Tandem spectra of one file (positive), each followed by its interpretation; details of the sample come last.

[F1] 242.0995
strong (>30%): 132.066 [C5H10NO3+] 181.072 181.096
medium (5-30%): 84.081 [C5H10N+] 86.060 [C4H8NO+] 86.097 [C5H12N+] 100.075 [C5H10NO+] 110.035 125.070 128.044 137.081 [C5H13O4+] 138.063 163.061 [C6H11O5+] 182.076 196.093 224.090 [C11H14NO4+] 240.101 242.099
What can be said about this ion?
Best ion formula, uncertain: C11H16NO5+. May be an in-source fragment. Retention time: 32 s.

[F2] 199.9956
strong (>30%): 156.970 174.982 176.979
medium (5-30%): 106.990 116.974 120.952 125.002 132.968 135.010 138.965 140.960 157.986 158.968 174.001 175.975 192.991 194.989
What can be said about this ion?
Likely inorganic or metal-containing ion. Retention time: 10 s.

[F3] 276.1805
strong (>30%): 85.029 [C4H5O2+] 110.071 120.080 [C8H10N+] 132.065 [C5H10NO3+]
medium (5-30%): 86.060 [C4H8NO+] 91.054 [C7H7+] 103.054 [C8H7+] 144.103 [C7H14NO2+] 156.076 217.105 276.179 [C13H26NO5+ (precursor)]
weak (<5%): 95.061 113.059 136.076 145.048
What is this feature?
Likely the lipid CAR 6:0;O (C13H25NO5, [M+H]+). Retention time: 45 s.

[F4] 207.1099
strong (>30%): 118.065 143.072 144.080 [C8H11NNa+] 146.059 [C7H9NNaO+]
medium (5-30%): 91.054 [C7H7+] 115.054 117.057 119.068 130.064 132.080 142.065 147.063 159.091 [C8H12N2Na+] 170.059 188.070 207.110 [C9H16N2NaO2+ (precursor)]
weak (<5%): 116.058 155.060
Which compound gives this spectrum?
[M+Na]+ of C9H16N2O2, probably N-[3-(2-oxopyrrolidin-1-yl)propyl]acetamide, CC(=O)NCCCN1CCCC1=O. This ion alone may not settle the call. Retention time: 46 s.

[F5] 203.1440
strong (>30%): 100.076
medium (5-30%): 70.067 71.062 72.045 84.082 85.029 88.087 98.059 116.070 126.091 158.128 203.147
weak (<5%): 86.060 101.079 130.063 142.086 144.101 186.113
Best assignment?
Unassigned. Retention time: 21 s.

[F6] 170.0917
strong (>30%): 95.061 [C5H7N2+] 96.068 100.075 [C5H10NO+] 109.076 [C6H9N2+] 124.086 [C6H10N3+] 141.040 152.009
medium (5-30%): 81.045 [C4H5N2+] 83.061 [C4H7N2+] 95.013 [C5H3O2+] 96.020 [C3H2N3O+] 97.076 [C5H9N2+] 123.055 [C6H7N2O+] 125.068 126.028 [C4H4N3O2+] 156.064 168.058 170.092 [C7H12N3O2+ (precursor)]
Which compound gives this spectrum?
Likely formula C7H11N3O2 ([M+H]+, ion C7H12N3O2+). This scan alone may not settle the call. Retention time: 21 s.
Ranked candidates for C7H11N3O2 [M+H]+: 3-methylhistidine, Cn1cncc1CC(N)C(=O)O, p=0.21; 1-Methyl-L-histidine, Cn1cnc(CC(N)C(=O)O)c1, p=0.05; none of these, p=0.74

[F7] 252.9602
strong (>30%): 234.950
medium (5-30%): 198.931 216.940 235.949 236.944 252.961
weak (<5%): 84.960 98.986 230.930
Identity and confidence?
Likely inorganic or metal-containing ion. Retention time: 12 s.

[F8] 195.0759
strong (>30%): 92.050 [C6H6N+ (piece *c1ccc(N)cc1)] 120.044 [C7H6NO+ (piece *C(=O)c1ccc(N)cc1)] 121.029 [C7H5O2+]
medium (5-30%): 122.032 177.100
weak (<5%): 65.040 108.068 111.044
What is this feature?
[M+H]+ of C9H10N2O3, probably 4-Aminohippuric acid, Nc1ccc(C(=O)NCC(=O)O)cc1. Retention time: 41 s.
Ranked candidates for C9H10N2O3 [M+H]+: 4-Aminohippuric acid, Nc1ccc(C(=O)NCC(=O)O)cc1, p=0.80; none of these, p=0.20

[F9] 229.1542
strong (>30%): 142.086 [C7H12NO2+] 229.154 [C11H21N2O3+ (precursor)]
medium (5-30%): 70.066 [C4H8N+] 96.081 [C6H10N+] 100.075 [C5H10NO+] 114.056 [C5H8NO2+] 143.089
weak (<5%): 114.091 [C6H12NO+] 124.075 [C7H10NO+]
Identity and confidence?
[M]+ of C11H21N2O3; best candidate, uncertain: Tmap, CC(C(=O)N1CCCC1C(=O)[O-])[N+](C)(C)C. Retention time: 22 s.
Ranked candidates: Tmap, CC(C(=O)N1CCCC1C(=O)[O-])[N+](C)(C)C as [M]+, p=0.68; C[N+](C)(C)CCC(=O)N1CCCC1C(=O)O as [M]+ (in silico), p=0.03; none of these, p=0.29

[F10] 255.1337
strong (>30%): 84.081 [C5H10N+] 121.028 [C7H5O2+] 148.112 [C10H14N+]
medium (5-30%): 84.044 [C4H6NO+] 120.080 [C8H10N+] 126.091 [C7H12NO+] 130.048 [C5H8NO3+] 132.081 [C9H10N+] 133.087 [C6H13O3+] 134.096 [C9H12N+] 146.060 [C9H8NO+] 146.096 [C10H12N+] 151.087 [C8H11N2O+] 158.095 [C11H12N+] 163.123 [C10H15N2+] 168.113 175.123 [C11H15N2+] 195.116
What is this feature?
Likely formula C12H18N2O4 ([M+H]+, ion C12H19N2O4+). Retention time: 45 s.
Ranked candidates for C12H18N2O4 [M+H]+: pyrraline, NC(CCCCn1c(C=O)ccc1CO)C(=O)O, p=0.10; none of these, p=0.90

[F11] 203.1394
strong (>30%): 85.029 [C4H5O2+] 100.076 [C5H10NO+] 130.065
medium (5-30%): 70.067 [C4H8N+] 71.061 [C3H7N2+] 84.082 [C5H10N+] 86.097 [C5H12N+] 98.060 [C5H8NO+] 102.092 [C5H12NO+] 126.091 [C7H12NO+] 131.065 144.101 [C7H14NO2+] 157.076 158.128
weak (<5%): 87.045 [C4H7O2+] 115.040 116.069 [C5H10NO2+] 186.110 [C9H16NO3+]
Best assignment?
Likely formula C9H18N2O3 ([M+H]+, ion C9H19N2O3+). Retention time: 23 s.

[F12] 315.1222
strong (>30%): 149.059 [C9H9O2+]
medium (5-30%): 105.033 [C7H5O+] 158.929 176.938 177.031 232.927 250.940 276.904 294.917 312.924
weak (<5%): 98.985 106.035 194.950 214.921 260.918 266.956 291.891 299.909
Identity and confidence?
[M+H]+ of C18H18O5; best candidate, uncertain: Diethylene glycol dibenzoate, O=C(OCCOCCOC(=O)c1ccccc1)c1ccccc1. This scan alone may not settle the call. Retention time: 10 s.
Ranked candidates for C18H18O5 [M+H]+: Diethylene glycol dibenzoate, O=C(OCCOCCOC(=O)c1ccccc1)c1ccccc1, p=0.66; none of these, p=0.34

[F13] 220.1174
strong (>30%): 85.029 [C4H5O2+] 90.055 [C3H8NO2+] 98.024 [C4H4NO2+] 124.075 [C7H10NO+] 130.064 [C9H8N+] 132.044 [C8H6NO+] 142.086 [C7H12NO2+] 158.060
medium (5-30%): 70.029 [C3H4NO+] 84.082 [C5H10N+] 85.065 [C5H9O+] 95.049 [C6H7O+] 100.076 [C5H10NO+] 113.059 [C6H9O2+] 131.066 157.075 184.095 [C9H14NO3+] 202.106 [C9H16NO4+]
What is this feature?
[M+H]+ of C9H17NO5, probably pantothenic acid, CC(C)(CO)C(O)C(=O)NCCC(=O)O. Retention time: 29 s.
Ranked candidates for C9H17NO5 [M+H]+: pantothenic acid, CC(C)(CO)C(O)C(=O)NCCC(=O)O, p=0.80; 3-[(3,5-dihydroxy-3-methylpentanoyl)amino]propanoic acid, CC(O)(CCO)CC(=O)NCCC(=O)O, p=0.03; none of these, p=0.17

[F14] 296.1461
strong (>30%): 100.076 [C5H10NO+] 114.066 150.077 [C5H12NO4+]
medium (5-30%): 85.029 [C4H5O2+] 107.049 [C7H7O+] 126.091 [C7H12NO+] 151.078 169.131 179.071 [C10H11O3+] 179.117
weak (<5%): 109.066 [C7H9O+] 134.094 137.062 [C8H9O2+] 139.040 144.101 179.005 181.086 [C10H13O3+] 185.127
Annotation?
Best ion formula, uncertain: C15H22NO5+. This scan alone may not settle the call. Retention time: 46 s.

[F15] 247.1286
strong (>30%): 74.023 [C2H4NO2+] 86.097 [C5H12N+] 107.050 [C7H7O+] 126.091 [C7H12NO+]
medium (5-30%): 79.055 [C6H7+] 83.049 [C5H7O+] 95.049 [C6H7O+] 98.061 [C5H8NO+] 109.064 [C7H9O+] 125.057 [C2H9N2O4+] 132.066 [C5H10NO3+] 132.101 [C6H14NO2+] 135.045 [C8H7O2+] 136.062 [C4H10NO4+] 137.046 [C4H9O5+] 143.119 [C7H15N2O+] 150.055 [C8H8NO2+] 181.096 [C9H13N2O2+]
What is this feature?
Best ion formula, uncertain: C10H19N2O5+. Retention time: 37 s.
Ranked candidates for C10H18N2O5 [M+H]+: Leu-Asp, CC(C)CC(N)C(=O)NC(CC(=O)O)C(=O)O, p=0.06; Ile-Asp, CCC(C)C(N)C(=O)NC(CC(=O)O)C(=O)O, p=0.04; beta-Aspartylleucine, CC(C)CC(NC(=O)CC(N)C(=O)O)C(=O)O, p=0.03; none of these, p=0.87

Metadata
Sample origin: Homo sapiens
Acquired on: impact
Material: Urine
Clinical group: type 1 diabetes
Method: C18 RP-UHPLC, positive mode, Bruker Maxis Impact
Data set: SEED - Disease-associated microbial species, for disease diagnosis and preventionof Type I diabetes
